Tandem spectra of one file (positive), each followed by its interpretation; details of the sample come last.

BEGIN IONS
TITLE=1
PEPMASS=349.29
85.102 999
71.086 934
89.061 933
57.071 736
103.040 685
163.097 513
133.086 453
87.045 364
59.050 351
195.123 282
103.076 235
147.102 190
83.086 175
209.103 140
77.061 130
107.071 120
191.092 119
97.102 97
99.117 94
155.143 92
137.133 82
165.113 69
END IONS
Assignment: Small ions: 137.133 C10H17+, 107.071 C4H11O3+, 103.076 C5H11O2+, 103.040 C4H7O3+, 99.117 C7H15+, 97.102 C7H13+, 89.061 C4H9O2+, 87.045 C4H7O2+, 85.102 C6H13+, 83.086 C6H11+, 77.061 C3H9O2+, 71.086 C5H11+, 59.050 C3H7O+, 57.071 C4H9+. Commonly read as 89.061 (polyethylene glycol unit), though other structures fit. Observed at 1.4 min.

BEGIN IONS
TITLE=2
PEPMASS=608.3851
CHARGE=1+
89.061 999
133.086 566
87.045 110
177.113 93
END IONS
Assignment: Small ions: 89.061 C4H9O2+, 87.045 C4H7O2+. Commonly read as 89.061 (polyethylene glycol unit), though other structures fit. Observed at 1.8 min.

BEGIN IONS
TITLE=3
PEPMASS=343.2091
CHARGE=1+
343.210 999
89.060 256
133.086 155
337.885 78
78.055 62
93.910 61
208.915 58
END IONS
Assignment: Small ions: 89.060 C4H9O2+, 78.055 C2H8NO2+. Commonly read as 89.060 (polyethylene glycol unit), though other structures fit. Observed at 2.2 min.

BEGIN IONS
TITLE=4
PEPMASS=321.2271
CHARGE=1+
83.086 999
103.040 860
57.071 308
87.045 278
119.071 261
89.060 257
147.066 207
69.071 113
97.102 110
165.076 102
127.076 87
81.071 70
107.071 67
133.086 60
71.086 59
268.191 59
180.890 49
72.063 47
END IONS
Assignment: Small ions: 119.071 C5H11O3+, 107.071 C4H11O3+, 103.040 C4H7O3+, 97.102 C7H13+, 89.060 C4H9O2+, 87.045 C4H7O2+, 83.086 C6H11+, 81.071 C6H9+, 71.086 C5H11+, 69.071 C5H9+, 57.071 C4H9+. Commonly read as 89.060 (polyethylene glycol unit), though other structures fit. Observed at 2.3 min.

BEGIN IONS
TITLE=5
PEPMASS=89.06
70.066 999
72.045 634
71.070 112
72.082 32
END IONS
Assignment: Not annotated. Observed at 2.3 min.

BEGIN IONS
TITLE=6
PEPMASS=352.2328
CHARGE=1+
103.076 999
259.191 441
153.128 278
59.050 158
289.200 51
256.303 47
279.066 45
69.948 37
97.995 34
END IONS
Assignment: Small ions: 103.076 C5H11O2+, 59.050 C3H7O+. Observed at 6.0 min.

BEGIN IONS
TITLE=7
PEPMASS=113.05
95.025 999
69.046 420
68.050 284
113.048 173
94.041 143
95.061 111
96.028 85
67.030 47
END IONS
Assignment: Small ions: 68.050 C4H6N+. Observed at 6.3 min.

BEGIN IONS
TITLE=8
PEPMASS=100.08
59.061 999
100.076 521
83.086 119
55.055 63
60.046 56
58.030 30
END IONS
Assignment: Unknown. Observed at 7.1 min.

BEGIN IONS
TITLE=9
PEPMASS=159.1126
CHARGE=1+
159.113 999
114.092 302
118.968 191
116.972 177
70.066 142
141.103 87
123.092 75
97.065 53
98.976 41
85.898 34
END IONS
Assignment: Small ions: 97.065 C6H9O+. Observed at 8.5 min.

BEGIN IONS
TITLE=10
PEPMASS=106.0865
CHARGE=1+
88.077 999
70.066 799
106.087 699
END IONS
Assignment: Small ions: 88.077 C4H10NO+. Observed at 9.5 min.

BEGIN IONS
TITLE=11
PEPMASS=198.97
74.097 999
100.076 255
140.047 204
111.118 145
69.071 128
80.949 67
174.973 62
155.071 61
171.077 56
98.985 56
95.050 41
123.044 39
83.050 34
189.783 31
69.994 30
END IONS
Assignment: No annotation. Observed at 10.3 min.

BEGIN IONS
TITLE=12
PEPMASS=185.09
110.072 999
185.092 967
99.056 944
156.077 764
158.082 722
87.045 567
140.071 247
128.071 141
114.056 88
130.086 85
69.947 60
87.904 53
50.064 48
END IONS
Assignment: Small ions: 156.077 C6H10N3O2+, 87.045 C4H7O2+. Observed at 10.5 min.

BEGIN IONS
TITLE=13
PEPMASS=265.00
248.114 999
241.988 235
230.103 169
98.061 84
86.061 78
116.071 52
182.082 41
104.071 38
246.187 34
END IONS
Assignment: Not annotated. Observed at 13.0 min.

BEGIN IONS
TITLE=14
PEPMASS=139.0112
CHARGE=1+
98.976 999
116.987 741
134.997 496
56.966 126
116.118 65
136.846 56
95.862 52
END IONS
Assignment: Reads as inorganic or metal-containing ion. Estimated probability 0.80. Observed at 13.5 min.

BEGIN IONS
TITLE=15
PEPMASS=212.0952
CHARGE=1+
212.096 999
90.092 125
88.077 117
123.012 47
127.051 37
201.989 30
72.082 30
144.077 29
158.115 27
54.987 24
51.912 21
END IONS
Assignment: Small ions: 90.092 C4H12NO+, 88.077 C4H10NO+, 72.082 C4H10N+. Observed at 13.9 min.

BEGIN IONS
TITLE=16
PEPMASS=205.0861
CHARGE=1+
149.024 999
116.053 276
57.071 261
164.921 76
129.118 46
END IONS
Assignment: Small ions: 57.071 C4H9+. Observed at 17.5 min.

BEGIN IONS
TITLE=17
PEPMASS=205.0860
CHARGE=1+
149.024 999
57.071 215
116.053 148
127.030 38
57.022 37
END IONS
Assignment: Small ions: 57.071 C4H9+. Observed at 19.6 min.

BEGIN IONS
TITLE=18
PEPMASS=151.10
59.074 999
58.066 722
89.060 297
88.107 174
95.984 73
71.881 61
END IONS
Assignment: Small ions: 58.066 C3H8N+. Observed at 25.9 min.

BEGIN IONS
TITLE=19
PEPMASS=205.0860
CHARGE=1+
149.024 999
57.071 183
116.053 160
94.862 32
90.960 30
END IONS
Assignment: Small ions: 57.071 C4H9+. Observed at 26.0 min.

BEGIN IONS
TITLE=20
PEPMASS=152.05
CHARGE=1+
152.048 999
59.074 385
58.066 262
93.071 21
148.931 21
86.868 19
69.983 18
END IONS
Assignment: Small ions: 58.066 C3H8N+. Observed at 26.3 min.

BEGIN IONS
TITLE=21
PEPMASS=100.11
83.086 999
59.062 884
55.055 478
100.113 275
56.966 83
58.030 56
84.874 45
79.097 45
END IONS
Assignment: Not annotated. Observed at 26.7 min.

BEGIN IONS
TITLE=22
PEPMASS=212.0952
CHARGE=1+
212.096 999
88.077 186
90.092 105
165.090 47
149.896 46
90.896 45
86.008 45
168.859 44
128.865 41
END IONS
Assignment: Small ions: 90.092 C4H12NO+, 88.077 C4H10NO+. Observed at 29.8 min.

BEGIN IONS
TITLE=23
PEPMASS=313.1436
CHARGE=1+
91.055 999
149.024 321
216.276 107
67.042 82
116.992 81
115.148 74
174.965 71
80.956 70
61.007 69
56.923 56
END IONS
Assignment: Small ions: 115.148 C8H19+, 91.055 C7H7+. Commonly read as 91.055 (benzyl or tropylium), though other structures fit. Observed at 32.4 min.

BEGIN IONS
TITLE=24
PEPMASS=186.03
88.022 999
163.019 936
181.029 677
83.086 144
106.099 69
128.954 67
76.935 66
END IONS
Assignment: Unknown. Observed at 33.1 min.

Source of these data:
Organism or sample type: Bradyrhizobium
MS platform: Q Exactive
Preparation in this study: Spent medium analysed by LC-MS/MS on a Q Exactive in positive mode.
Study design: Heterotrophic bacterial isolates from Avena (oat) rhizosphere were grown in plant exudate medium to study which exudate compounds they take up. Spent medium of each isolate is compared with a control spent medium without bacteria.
Method: Q Exactive, positive mode, LC-MS/MS
Treatment: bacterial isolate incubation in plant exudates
Strain: URHA0013
Material: spent medium
Study: Avena isolates exudates uptake
Repository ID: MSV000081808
